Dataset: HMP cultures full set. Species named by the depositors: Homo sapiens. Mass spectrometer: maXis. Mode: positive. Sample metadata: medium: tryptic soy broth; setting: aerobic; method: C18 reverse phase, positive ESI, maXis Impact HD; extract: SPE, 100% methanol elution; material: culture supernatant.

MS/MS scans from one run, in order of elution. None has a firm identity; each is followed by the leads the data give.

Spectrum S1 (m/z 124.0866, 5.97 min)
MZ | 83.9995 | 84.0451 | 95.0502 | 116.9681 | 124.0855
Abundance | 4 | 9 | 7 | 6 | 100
Likely formula C6H9N3 ([M+H]+, ion C6H10N3+).

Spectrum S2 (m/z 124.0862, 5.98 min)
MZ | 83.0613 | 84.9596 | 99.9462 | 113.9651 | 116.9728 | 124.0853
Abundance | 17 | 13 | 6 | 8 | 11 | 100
The ion is C6H10N3+. This scan alone may not settle the call.

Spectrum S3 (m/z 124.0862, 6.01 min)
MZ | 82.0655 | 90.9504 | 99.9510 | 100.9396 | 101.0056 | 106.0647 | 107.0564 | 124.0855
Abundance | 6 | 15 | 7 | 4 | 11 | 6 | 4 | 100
Ion formula probably C6H10N3+.

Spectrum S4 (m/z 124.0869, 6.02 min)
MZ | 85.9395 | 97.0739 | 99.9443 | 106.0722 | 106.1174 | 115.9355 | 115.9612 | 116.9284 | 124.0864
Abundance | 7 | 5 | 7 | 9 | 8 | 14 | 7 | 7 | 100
The ion is C6H10N3+. This scan alone may not settle the call.

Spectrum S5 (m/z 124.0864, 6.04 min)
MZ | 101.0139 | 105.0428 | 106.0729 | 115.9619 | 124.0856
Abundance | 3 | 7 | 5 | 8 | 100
Ion formula probably C6H10N3+.

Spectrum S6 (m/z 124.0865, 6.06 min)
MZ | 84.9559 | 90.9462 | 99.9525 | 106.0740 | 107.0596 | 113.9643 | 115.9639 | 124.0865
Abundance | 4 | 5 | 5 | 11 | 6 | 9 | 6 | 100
Ion formula probably C6H10N3+.

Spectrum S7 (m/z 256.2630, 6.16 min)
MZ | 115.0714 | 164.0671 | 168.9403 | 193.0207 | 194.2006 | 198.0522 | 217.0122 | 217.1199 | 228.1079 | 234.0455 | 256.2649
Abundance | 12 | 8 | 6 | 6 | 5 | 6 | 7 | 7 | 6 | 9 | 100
Ion formula probably C16H34NO+.

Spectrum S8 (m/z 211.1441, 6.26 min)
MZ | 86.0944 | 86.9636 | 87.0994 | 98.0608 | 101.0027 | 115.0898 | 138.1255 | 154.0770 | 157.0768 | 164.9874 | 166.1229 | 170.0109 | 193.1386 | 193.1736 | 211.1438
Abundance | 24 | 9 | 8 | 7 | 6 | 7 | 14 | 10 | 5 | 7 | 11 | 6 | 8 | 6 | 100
Likely formula C11H18N2O2 ([M+H]+, ion C11H19N2O2+).

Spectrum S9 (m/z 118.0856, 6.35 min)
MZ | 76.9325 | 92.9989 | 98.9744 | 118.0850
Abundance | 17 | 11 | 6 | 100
The ion is C5H12NO2+. This scan alone may not settle the call.

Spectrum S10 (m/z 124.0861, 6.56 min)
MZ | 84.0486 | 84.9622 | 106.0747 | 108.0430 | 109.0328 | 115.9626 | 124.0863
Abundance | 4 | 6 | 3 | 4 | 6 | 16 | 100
The ion is C6H10N3+. This scan alone may not settle the call.

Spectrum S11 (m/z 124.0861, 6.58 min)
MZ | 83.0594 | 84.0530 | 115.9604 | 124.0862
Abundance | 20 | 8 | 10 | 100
The ion is C6H10N3+. This scan alone may not settle the call. Estimated probability 0.94.
Peak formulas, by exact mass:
- 83.0594 = C4H7N2+ (C2H3N lost)
- 124.0862 = precursor

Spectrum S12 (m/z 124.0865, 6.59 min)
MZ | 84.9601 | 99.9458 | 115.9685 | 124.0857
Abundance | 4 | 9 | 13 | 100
The ion is C6H10N3+. This scan alone may not settle the call.

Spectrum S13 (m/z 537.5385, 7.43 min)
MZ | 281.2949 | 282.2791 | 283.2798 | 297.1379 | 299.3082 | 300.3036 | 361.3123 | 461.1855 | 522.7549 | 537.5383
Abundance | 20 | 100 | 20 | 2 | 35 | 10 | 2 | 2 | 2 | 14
Tentatively N-[2-(hexadecanoylamino)ethyl]hexadecanamide, CCCCCCCCCCCCCCCC(=O)NCCNC(=O)CCCCCCCCCCCCCCC or a related isomer (C34H68N2O2, [M+H]+). Likely class: Fatty Acyls. This scan alone may not settle the call. Estimated probability 0.61.
Possible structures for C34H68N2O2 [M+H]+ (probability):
- N-[2-(hexadecanoylamino)ethyl]hexadecanamide, CCCCCCCCCCCCCCCC(=O)NCCNC(=O)CCCCCCCCCCCCCCC, p=0.61
- none of these, p=0.39
Peak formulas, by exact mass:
- 281.2949 = C18H37N2+
- 282.2791 = C18H36NO+
- 537.5383 = precursor

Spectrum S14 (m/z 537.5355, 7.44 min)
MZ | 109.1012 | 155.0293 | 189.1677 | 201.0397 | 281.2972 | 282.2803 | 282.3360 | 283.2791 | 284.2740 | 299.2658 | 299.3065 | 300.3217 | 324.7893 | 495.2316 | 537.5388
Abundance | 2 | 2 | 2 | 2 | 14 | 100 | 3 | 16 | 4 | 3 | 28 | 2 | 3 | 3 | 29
Tentatively N-[2-(hexadecanoylamino)ethyl]hexadecanamide, CCCCCCCCCCCCCCCC(=O)NCCNC(=O)CCCCCCCCCCCCCCC or a related isomer (C34H68N2O2, [M+H]+). Likely class: Fatty Acyls. This scan alone may not settle the call. Estimated probability 0.63.
Possible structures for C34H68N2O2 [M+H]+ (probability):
- N-[2-(hexadecanoylamino)ethyl]hexadecanamide, CCCCCCCCCCCCCCCC(=O)NCCNC(=O)CCCCCCCCCCCCCCC, p=0.63
- none of these, p=0.37
Peak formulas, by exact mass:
- 282.2803 = C18H36NO+
- 299.3065 = C18H39N2O+
- 537.5388 = precursor

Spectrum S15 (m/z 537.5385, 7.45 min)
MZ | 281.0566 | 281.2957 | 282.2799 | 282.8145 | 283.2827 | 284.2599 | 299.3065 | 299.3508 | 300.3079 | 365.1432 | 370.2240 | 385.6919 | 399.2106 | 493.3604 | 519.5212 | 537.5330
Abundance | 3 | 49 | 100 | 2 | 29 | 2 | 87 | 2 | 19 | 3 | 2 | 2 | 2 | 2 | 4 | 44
Tentatively N-[2-(hexadecanoylamino)ethyl]hexadecanamide, CCCCCCCCCCCCCCCC(=O)NCCNC(=O)CCCCCCCCCCCCCCC or a related isomer (C34H68N2O2, [M+H]+). Likely class: Fatty Acyls. This scan alone may not settle the call. Estimated probability 0.63.
Possible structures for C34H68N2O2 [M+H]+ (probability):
- N-[2-(hexadecanoylamino)ethyl]hexadecanamide, CCCCCCCCCCCCCCCC(=O)NCCNC(=O)CCCCCCCCCCCCCCC, p=0.63
- none of these, p=0.37
Peak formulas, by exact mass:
- 281.2957 = C18H37N2+
- 282.2799 = C18H36NO+
- 299.3065 = C18H39N2O+
- 537.5330 = precursor

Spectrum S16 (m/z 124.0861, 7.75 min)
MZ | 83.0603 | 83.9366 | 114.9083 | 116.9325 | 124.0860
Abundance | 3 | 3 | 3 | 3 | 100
The ion is C6H10N3+. This scan alone may not settle the call.

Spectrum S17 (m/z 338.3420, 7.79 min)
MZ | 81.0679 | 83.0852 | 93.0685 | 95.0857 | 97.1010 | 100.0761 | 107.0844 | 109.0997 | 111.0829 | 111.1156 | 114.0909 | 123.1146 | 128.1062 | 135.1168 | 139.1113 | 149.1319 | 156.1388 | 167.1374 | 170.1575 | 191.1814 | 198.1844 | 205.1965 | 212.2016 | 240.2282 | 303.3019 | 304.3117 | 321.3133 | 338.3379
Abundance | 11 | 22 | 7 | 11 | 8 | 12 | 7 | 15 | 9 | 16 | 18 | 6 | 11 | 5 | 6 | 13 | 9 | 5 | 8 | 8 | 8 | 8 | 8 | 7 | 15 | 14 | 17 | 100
Tentatively the lipid FA 22:1 amide (C22H43NO, [M+H]+). Estimated probability 0.56.
Peak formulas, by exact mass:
- 83.0852 = C6H11+
- 93.0685 = C7H9+
- 95.0857 = C7H11+
- 97.1010 = C7H13+
- 100.0761 = C5H10NO+
- 107.0844 = C8H11+
- 109.0997 = C8H13+
- 111.1156 = C8H15+
- 114.0909 = C6H12NO+
- 128.1062 = C7H14NO+
- 135.1168 = C10H15+
- 139.1113 = C9H15O+
- 149.1319 = C11H17+
- 156.1388 = C9H18NO+
- 198.1844 = C12H24NO+
- 212.2016 = C13H26NO+
- 303.3019 = C22H39+ (H2O + NH3 lost)
- 321.3133 = C22H41O+ (NH3 lost)
- 338.3379 = precursor

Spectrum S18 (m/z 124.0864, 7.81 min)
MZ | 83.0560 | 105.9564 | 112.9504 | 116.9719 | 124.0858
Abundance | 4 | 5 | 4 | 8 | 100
The ion is C6H10N3+. This scan alone may not settle the call.

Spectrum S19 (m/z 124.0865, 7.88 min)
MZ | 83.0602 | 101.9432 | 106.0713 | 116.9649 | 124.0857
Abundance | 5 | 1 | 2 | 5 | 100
The ion is C6H10N3+.
